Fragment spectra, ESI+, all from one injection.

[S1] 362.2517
107.0890|0.03
121.0991|0.03
135.1167|0.09 = C10H15+
149.1331|0.04
153.1257|0.06 = C10H17O+
243.1579|1.00 = C13H23O4+
244.1605|0.10
251.1986|0.07 = C16H27O2+
362.2513|0.11 = C18H36NO6+ (precursor)
Best ion formula, uncertain: C18H36NO6+. This ion alone may not settle the call. Observed at 4.6 min.

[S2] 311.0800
92.0516|0.07 = C3H10NS+
108.0459|0.46
109.0480|0.06
124.0494|0.03
126.0667|0.03
127.0524|0.05 = C10H7+
140.0464|0.02
141.0546|0.08 = C7H9O3+
154.0616|0.13 = C6H8N3O2+ (piece *Nc1cc(OC)nc(OC)n1)
155.0684|0.08
156.0109|0.42 = C6H6NO2S+ (piece *S(=O)(=O)c1ccc(N)cc1)
156.0768|1.00 = C6H10N3O2+ (piece *Nc1cc(OC)nc(OC)n1)
157.0797|0.06
158.0086|0.03
173.0576|0.11
218.0217|0.11
230.0794|0.10
245.1016|0.11 = C12H13N4O2+
246.1033|0.03
311.0800|0.19 = C12H15N4O4S+ (precursor)
Likely Sulfadimethoxine, COc1cc(NS(=O)(=O)c2ccc(N)cc2)nc(OC)n1 (C12H14N4O4S, [M+H]+). Observed at 4.9 min.
Structure candidates for C12H14N4O4S [M+H]+, most likely first: Sulfadimethoxine, COc1cc(NS(=O)(=O)c2ccc(N)cc2)nc(OC)n1, p=0.79; sulphamoprine, COc1cc(OC)nc(NS(=O)(=O)c2ccc(N)cc2)n1, p=0.09; Sulfadoxine, COc1ncnc(NS(=O)(=O)c2ccc(N)cc2)c1OC, p=0.05; none of these, p=0.07

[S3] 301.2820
226.2157|1.00 = C14H28NO+
227.2195|0.13
236.2341|0.07
246.2234|0.08
248.2340|0.06
264.2322|0.08
266.2446|0.15 = C17H32NO+
284.2168|0.05
Ion C17H37N2O2+, likely [M+H]+ of C17H36N2O2; structure open. Observed at 6.2 min.
Structure candidates for C17H36N2O2 [M+H]+, most likely first: N-[2-(2-hydroxypropylamino)ethyl]dodecanamide, CCCCCCCCCCCC(=O)NCCNCC(C)O, p=0.34; N-[2-(1-hydroxypropylamino)ethyl]dodecanamide, CCCCCCCCCCCC(=O)NCCNC(O)CC, p=0.04; none of these, p=0.62

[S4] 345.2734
183.1738|0.07 = C12H23O+
226.2156|0.16 = C14H28NO+
227.2166|0.02
240.2313|1.00 = C15H30NO+
241.2343|0.16
242.2372|0.02
Best ion formula, uncertain: C18H37N2O4+. Observed at 6.3 min.

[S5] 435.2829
97.1016|0.05 = C7H13+
121.0400|0.27 = C6H5N2O+
125.0977|0.13 = C8H13O+
135.1182|0.05 = C10H15+
139.0511|1.00 = C6H7N2O2+
140.0518|0.12
171.1019|0.07 = C9H15O3+
391.2908|0.05 = C23H39N2O3+
417.2694|0.09
418.2746|0.06
435.2812|0.48 = C24H39N2O5+ (precursor)
Ion C24H39N2O5+, likely [M+H]+ of C24H38N2O5; structure open. Observed at 6.5 min.

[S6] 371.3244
109.1023|0.03
211.2033|0.05 = C14H27O+
253.2144|0.10 = C16H29O2+
254.2467|0.14 = C16H32NO+
268.2619|1.00 = C17H34NO+
269.2650|0.19
270.2637|0.03
Best ion formula, uncertain: C21H43N2O3+. Observed at 7.1 min.

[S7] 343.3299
255.2297|0.15 = C16H31O2+
256.2330|0.04
282.2771|1.00 = C18H36NO+
283.2801|0.22
284.2829|0.02
326.3039|0.14 = C20H40NO2+
327.3043|0.03
343.3315|0.03 = C20H43N2O2+ (precursor)
Ion C20H43N2O2+, likely [M+H]+ of C20H42N2O2; structure open. Observed at 7.6 min.
Structure candidates for C20H42N2O2 [M+H]+, most likely first: N-[2-(2-hydroxyethylamino)ethyl]hexadecanamide, CCCCCCCCCCCCCCCC(=O)NCCNCCO, p=0.30; CCCCCCCCCCCCCCCC(=O)N(CCN)CCO (in silico), p=0.09; none of these, p=0.61

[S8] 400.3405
281.2459|1.00 = C18H33O2+
282.2777|0.76 = C18H36NO+
283.2809|0.15
400.3387|0.07 = C23H46NO4+ (precursor)
Ion formula C23H46NO4+; adduct and structure open. A better scan would help confirm this. Observed at 7.7 min.

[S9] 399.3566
281.2457|0.16 = C18H33O2+
282.2749|0.05
296.2933|1.00 = C19H38NO+
297.2954|0.17
298.2995|0.03
[M+H]+ of C23H46N2O3; probably pendecamaine, CCCCCCCCCCCCCCCC(=O)NCCC[N+](C)(C)CC(=O)[O-] or a near isomer. Observed at 7.8 min.
Structure candidates for C23H46N2O3 [M+H]+, most likely first: pendecamaine, CCCCCCCCCCCCCCCC(=O)NCCC[N+](C)(C)CC(=O)[O-], p=0.80; none of these, p=0.20

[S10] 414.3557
295.2594|1.00 = C19H35O2+
296.2637|0.23
371.1621|0.05
372.1569|0.04
414.3535|0.17 = C24H48NO4+ (precursor)
Best ion formula, uncertain: C24H48NO4+. Likely class: Fatty Acyls. A better scan would help confirm this. Observed at 8.0 min.

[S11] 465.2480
365.1461|0.04
383.1516|0.06
385.2905|1.00 = C20H42NaO5+
386.2917|0.17
387.2989|0.06
401.1665|0.07
419.1740|0.10
435.1482|0.04
437.1866|0.09
438.1855|0.04
Tentatively CCCCCCCCCCCCOCCOCCOCCOCCOS(=O)(=O)O or a related isomer (C20H42O8S, [M+Na]+). Observed at 8.1 min.
Structure candidates for C20H42O8S [M+Na]+, most likely first: CCCCCCCCCCCCOCCOCCOCCOCCOS(=O)(=O)O, p=0.66; none of these, p=0.34

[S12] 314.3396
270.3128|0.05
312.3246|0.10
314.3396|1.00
Best ion formula, uncertain: C20H44NO+. Observed at 8.1 min.

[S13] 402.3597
283.2641|1.00 = C18H35O2+
283.8145|0.04
284.2656|0.45
285.2682|0.03
402.3572|0.15 = C23H48NO4+ (precursor)
[M]+ of C23H48NO4; probably 2-hexadecanoyloxyethyl-bis(2-hydroxyethyl)-methylazanium, CCCCCCCCCCCCCCCC(=O)OCC[N+](C)(CCO)CCO or a near isomer. Observed at 8.2 min.
Structure candidates, most likely first: 2-hexadecanoyloxyethyl-bis(2-hydroxyethyl)-methylazanium, CCCCCCCCCCCCCCCC(=O)OCC[N+](C)(CCO)CCO as [M]+, p=0.70; 2-[2-[2-(methylamino)ethoxy]ethoxy]ethyl hexadecanoate, CCCCCCCCCCCCCCCC(=O)OCCOCCOCCNC as [M+H]+, p=0.03; none of these, p=0.27

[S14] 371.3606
283.2614|0.64 = C18H35O2+
284.2646|0.10
285.2713|0.02
309.2761|0.03
310.3089|1.00 = C20H40NO+
311.3102|0.27
312.3152|0.04
354.3348|0.17 = C22H44NO2+
355.3331|0.02
371.3588|0.06 = C22H47N2O2+ (precursor)
Ion C22H47N2O2+, likely [M+H]+ of C22H46N2O2; structure open. Observed at 8.3 min.
Structure candidates for C22H46N2O2 [M+H]+, most likely first: N-[2-(2-hydroxyethylamino)ethyl]octadecanamide, CCCCCCCCCCCCCCCCCC(=O)NCCNCCO, p=0.30; N-(2-aminoethyl)-N-(2-hydroxyethyl)octadecanamide, CCCCCCCCCCCCCCCCCC(=O)N(CCN)CCO, p=0.03; none of these, p=0.67

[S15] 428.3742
309.2790|1.00 = C20H37O2+
310.2812|0.25
311.2827|0.03
428.3723|0.11 = C25H50NO4+ (precursor)
Tentatively CCCCCCCCC=CCCCCCCCC(=O)OCC[N+](C)(CCO)CCO or a related isomer (C25H50NO4, [M]+). Observed at 8.3 min.
Structure candidates for C25H50NO4 [M]+, most likely first: CCCCCCCCC=CCCCCCCCC(=O)OCC[N+](C)(CCO)CCO, p=0.59; none of these, p=0.41

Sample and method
Organism listed for the study: Homo sapiens
Mass spectrometer: maXis
Preparation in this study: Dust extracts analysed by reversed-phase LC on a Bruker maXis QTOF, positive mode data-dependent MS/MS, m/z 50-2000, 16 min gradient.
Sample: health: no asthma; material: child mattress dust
Data set: Mattress Dust
Accession: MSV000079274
